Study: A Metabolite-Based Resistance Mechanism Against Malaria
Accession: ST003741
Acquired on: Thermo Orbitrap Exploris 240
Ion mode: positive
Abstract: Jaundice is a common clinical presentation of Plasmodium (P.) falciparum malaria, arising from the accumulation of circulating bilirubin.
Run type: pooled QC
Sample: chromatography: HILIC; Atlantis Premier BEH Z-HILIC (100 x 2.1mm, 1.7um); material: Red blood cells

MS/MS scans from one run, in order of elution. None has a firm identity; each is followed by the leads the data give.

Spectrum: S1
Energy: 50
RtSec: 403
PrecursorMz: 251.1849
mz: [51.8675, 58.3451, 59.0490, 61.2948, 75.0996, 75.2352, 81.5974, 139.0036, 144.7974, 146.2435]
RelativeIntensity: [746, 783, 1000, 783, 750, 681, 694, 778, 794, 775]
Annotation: Ion formula probably C12H27O5+. Much of the strong signal is not assigned to this ion.

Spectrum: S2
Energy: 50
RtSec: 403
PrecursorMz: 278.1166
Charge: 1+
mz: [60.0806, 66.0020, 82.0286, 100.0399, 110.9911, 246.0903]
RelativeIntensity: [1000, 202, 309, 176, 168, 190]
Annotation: Ion formula probably C10H20N3O4S+. Confidence 0.76.
Assigned peaks: m/z 60.0806 C3H10N+; m/z 82.0286 C4H4NO+; m/z 100.0399 C4H6NO2+; m/z 246.0903 C9H16N3O3S+ loss of CH4O

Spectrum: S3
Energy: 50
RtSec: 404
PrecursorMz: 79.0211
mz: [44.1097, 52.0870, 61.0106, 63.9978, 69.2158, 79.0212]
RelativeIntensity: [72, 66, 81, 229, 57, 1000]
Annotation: Best structure, with high confidence: Dimethyl sulfoxide, C[S+](C)[O-] (C2H6OS, [M+H]+). Confidence 0.90.
Assigned peaks: m/z 61.0106 C2H5S+ loss of H2O; m/z 79.0212 C2H7OS+ (precursor)
Structure candidates for C2H6OS [M+H]+, most likely first: 0.90 Dimethyl sulfoxide, C[S+](C)[O-]; 0.10 something else

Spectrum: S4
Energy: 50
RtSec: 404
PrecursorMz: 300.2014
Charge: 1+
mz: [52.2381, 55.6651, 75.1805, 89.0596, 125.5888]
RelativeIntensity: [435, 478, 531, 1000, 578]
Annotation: Ion formula probably C12H30NO7+. Another ion of the same compound would help confirm this. Much of the strong signal is not assigned to this ion.

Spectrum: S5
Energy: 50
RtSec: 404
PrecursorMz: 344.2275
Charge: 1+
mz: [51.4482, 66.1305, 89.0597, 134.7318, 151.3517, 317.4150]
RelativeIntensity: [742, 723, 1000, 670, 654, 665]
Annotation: Ion formula probably C14H34NO8+. A better scan would help confirm this. Much of the strong signal is not assigned to this ion.

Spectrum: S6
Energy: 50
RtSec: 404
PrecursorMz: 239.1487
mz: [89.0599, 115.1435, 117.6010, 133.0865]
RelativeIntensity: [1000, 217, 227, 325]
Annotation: Ion formula C10H23O6+; adduct and structure open. Confidence 0.98.
Assigned peaks: m/z 89.0599 C4H9O2+; m/z 133.0865 C6H13O3+
Structure candidates for C10H22O6 [M+H]+, most likely first: 0.46 pentaethylene glycol, OCCOCCOCCOCCOCCO; 0.54 something else

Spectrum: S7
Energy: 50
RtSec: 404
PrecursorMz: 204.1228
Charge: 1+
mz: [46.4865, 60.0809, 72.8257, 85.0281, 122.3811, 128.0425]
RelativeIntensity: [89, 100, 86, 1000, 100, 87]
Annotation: Ion formula C9H18NO4+; adduct and structure open. Confidence 1.00.
Assigned peaks: m/z 60.0809 C3H10N+; m/z 85.0281 C4H5O2+

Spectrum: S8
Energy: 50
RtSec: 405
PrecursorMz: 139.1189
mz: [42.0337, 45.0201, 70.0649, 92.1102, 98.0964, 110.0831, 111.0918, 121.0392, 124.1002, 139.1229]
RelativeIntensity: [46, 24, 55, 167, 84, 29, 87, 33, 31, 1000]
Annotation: No confident match or formula. The spectrum may be mixed.

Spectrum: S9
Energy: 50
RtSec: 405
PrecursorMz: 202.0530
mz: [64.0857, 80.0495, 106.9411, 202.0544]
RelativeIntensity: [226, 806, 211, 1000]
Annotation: Ion formula C8H12NO3S+; adduct and structure open. A better scan would help confirm this. Confidence 0.98.
Assigned peaks: m/z 80.0495 C5H6N+; m/z 202.0544 C8H12NO3S+ (precursor)
Structure candidates for C8H11NO3S [M+H]+, most likely first: 0.13 3-pyridin-1-ium-1-ylpropane-1-sulfonic acid, O=S(=O)([O-])CCC[n+]1ccccc1; 0.87 something else

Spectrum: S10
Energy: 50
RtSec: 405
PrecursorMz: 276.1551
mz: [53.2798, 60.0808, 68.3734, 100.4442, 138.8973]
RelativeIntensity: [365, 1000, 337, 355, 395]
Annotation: Ion formula C11H22N3O5+; adduct and structure open. A better scan would help confirm this. Much of the strong signal is not assigned to this ion.

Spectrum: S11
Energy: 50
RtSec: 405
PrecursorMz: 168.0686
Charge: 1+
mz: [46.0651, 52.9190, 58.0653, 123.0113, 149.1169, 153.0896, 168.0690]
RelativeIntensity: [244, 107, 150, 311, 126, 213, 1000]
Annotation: Likely 3-(dimethylamino)propane-1-sulfonic acid, CN(C)CCCS(=O)(=O)O (C5H13NO3S, [M+H]+). Likely class: Organic sulfonic acids and derivatives. Confidence 0.75.
Assigned peaks: m/z 46.0651 C2H8N+; m/z 58.0653 C3H8N+ dimethyliminium; m/z 123.0113 C3H7O3S+ loss of C2H7N; m/z 168.0690 C5H14NO3S+ (precursor)
Structure candidates for C5H13NO3S [M+H]+, most likely first: 0.75 3-(dimethylamino)propane-1-sulfonic acid, CN(C)CCCS(=O)(=O)O; 0.25 something else

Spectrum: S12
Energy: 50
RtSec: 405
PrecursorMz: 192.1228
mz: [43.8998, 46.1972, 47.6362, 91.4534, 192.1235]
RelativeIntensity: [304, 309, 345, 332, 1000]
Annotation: Ion formula C8H18NO4+; adduct and structure open. A better scan would help confirm this. Much of the strong signal is not assigned to this ion.

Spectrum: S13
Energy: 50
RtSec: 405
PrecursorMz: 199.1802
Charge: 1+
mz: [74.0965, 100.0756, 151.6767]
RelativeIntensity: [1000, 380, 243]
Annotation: Likely formula C11H22N2O ([M+H]+, ion C11H23N2O+). Likely class: Organic carbonic acids and derivatives. Confidence 0.89.
Assigned peaks: m/z 74.0965 C4H12N+; m/z 100.0756 C5H10NO+ loss of C6H13N
Structure candidates for C11H22N2O [M+H]+, most likely first: 0.22 3-cyclohexyl-1,1-diethylurea, CCN(CC)C(=O)NC1CCCCC1; 0.78 something else

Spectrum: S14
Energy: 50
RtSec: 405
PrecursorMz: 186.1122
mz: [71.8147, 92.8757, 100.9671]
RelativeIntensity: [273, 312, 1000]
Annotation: Ion formula C9H16NO3+; adduct and structure open. A better scan would help confirm this. Much of the strong signal is not assigned to this ion. The spectrum may be mixed.

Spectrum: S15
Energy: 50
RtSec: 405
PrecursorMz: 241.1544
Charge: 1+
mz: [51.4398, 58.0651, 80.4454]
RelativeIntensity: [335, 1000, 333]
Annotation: Ion formula C12H21N2O3+; adduct and structure open. A better scan would help confirm this. Confidence 0.97.
Assigned peaks: m/z 58.0651 C3H8N+
Structure candidates for C12H17NO3 [M+NH4]+, most likely first: 0.13 Ethamivan, CCN(CC)C(=O)c1ccc(O)c(OC)c1; 0.87 something else

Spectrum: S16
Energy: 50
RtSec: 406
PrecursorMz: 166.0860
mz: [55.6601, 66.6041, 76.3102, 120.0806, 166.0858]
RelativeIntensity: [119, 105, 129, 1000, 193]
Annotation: Likely formula C9H11NO2 ([M+H]+, ion C9H12NO2+). A better scan would help confirm this. Confidence 0.81.
Assigned peaks: m/z 120.0806 C8H10N+ loss of CH2O2; m/z 166.0858 C9H12NO2+ (precursor)
Structure candidates for C9H11NO2 [M+H]+, most likely first: 0.10 Phenylalanine, NC(Cc1ccccc1)C(=O)O; 0.90 something else
